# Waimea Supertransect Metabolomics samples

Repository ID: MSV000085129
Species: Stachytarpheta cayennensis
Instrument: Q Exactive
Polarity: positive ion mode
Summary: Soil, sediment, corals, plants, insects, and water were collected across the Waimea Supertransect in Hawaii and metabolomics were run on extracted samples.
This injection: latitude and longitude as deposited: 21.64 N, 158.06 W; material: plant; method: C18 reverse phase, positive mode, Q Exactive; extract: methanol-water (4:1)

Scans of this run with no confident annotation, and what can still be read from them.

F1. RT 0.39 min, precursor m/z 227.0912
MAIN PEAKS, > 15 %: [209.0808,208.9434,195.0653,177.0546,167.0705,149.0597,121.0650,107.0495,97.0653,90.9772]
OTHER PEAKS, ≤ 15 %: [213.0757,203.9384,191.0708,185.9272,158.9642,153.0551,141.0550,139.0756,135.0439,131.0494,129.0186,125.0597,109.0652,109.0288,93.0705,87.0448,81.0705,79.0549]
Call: Ion C11H15O5+, likely [M+H]+ of C11H14O5; structure open.
Peak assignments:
- 79.0549 = C6H7+
- 81.0705 = C6H9+
- 87.0448 = C4H7O2+
- 93.0705 = C7H9+
- 97.0653 = C6H9O+
- 107.0495 = C7H7O+
- 109.0288 = C6H5O2+
- 109.0652 = C7H9O+
- 121.0650 = C8H9O+
- 125.0597 = C7H9O2+
- 129.0186 = C5H5O4+ loss of C6H10O
- 131.0494 = C9H7O+ loss of C2H8O4
- 135.0439 = C8H7O2+ loss of C3H8O3
- 139.0756 = C8H11O2+ loss of C3H4O3
- 141.0550 = C7H9O3+ loss of C4H6O2
- 149.0597 = C9H9O2+ loss of C2H6O3
- 153.0551 = C8H9O3+ loss of C3H6O2
- 167.0705 = C9H11O3+ loss of C2H4O2
- 177.0546 = C10H9O3+ loss of CH6O2
- 191.0708 = C11H11O3+ loss of 2 H2O
- 195.0653 = C10H11O4+ loss of CH4O
- 209.0808 = C11H13O4+ loss of H2O
- 213.0757 = C10H13O5+ loss of CH2

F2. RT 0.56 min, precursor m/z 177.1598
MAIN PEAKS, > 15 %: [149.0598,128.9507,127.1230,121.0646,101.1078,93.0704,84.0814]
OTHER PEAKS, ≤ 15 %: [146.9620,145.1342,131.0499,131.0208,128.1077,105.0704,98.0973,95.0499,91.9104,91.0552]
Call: Best ion formula, uncertain: C8H21N2O2+.
Peak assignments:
- 84.0814 = C5H10N+ loss of C3H11NO2
- 91.0552 = C7H7+ loss of CH14N2O2
- 93.0704 = C7H9+ loss of CH12N2O2
- 95.0499 = C6H7O+ loss of C2H14N2O
- 98.0973 = C6H12N+ loss of C2H9NO2
- 101.1078 = C5H13N2+ loss of C3H8O2
- 127.1230 = C7H15N2+ loss of CH6O2
- 128.1077 = C7H14NO+ loss of CH7NO
- 145.1342 = C7H17N2O+ loss of CH4O

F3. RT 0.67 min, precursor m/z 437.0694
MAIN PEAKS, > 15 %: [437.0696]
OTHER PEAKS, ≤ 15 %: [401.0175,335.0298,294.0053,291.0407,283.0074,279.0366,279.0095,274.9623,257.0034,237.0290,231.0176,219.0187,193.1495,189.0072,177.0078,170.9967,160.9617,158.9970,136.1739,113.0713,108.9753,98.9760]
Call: Composition C14H22KO13+; not identified further. This ion alone may not settle the call.

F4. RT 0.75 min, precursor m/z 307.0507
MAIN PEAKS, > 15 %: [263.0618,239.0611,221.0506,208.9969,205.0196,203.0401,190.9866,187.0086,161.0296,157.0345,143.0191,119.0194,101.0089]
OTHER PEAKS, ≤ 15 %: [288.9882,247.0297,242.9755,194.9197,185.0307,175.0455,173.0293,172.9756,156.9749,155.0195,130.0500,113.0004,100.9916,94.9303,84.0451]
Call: Mass differences fit CO2 to 263.0618, C3H2O3 to 221.0506. By mass alone: 84.0451 C4H6NO+.

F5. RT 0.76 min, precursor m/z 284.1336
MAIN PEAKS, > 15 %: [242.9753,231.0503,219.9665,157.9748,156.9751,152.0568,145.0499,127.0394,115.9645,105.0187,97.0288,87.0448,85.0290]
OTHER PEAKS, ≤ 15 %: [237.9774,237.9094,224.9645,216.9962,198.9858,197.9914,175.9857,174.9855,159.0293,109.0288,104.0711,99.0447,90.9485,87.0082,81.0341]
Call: Composition C10H22NO8+; not identified further. This scan alone may not settle the call.

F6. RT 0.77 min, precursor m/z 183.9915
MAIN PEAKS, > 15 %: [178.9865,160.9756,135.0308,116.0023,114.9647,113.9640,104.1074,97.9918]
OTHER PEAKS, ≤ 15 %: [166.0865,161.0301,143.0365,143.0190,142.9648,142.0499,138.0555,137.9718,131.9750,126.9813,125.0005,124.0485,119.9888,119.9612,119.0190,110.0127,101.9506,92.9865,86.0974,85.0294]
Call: Reads as inorganic or metal-containing ion. This scan alone may not settle the call.

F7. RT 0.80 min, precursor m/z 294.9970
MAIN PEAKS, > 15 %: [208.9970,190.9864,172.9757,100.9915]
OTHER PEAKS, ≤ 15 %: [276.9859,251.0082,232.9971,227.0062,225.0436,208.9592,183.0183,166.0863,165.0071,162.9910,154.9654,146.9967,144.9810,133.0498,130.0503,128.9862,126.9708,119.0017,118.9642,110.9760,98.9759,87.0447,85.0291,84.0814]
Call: Mass differences fit C3H2O3 to 208.9970. By mass alone: 130.0503 C5H8NO3+.

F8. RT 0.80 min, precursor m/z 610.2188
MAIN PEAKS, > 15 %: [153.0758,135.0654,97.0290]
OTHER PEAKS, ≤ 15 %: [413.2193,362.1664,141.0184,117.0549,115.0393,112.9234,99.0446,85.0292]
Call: Ranked ion formulas (unconfirmed): C21H40NO19+, score 0.85; C34H32N3O8+, score 0.11. Under C21H40NO19+: fragments: 362.1664 C12H28NO11+, 153.0758 C5H13O5+, 141.0184 C6H5O4+, 135.0654 C5H11O4+, 117.0549 C5H9O3+, 115.0393 C5H7O3+, 99.0446 C5H7O2+, 97.0290 C5H5O2+, 85.0292 C4H5O2+.
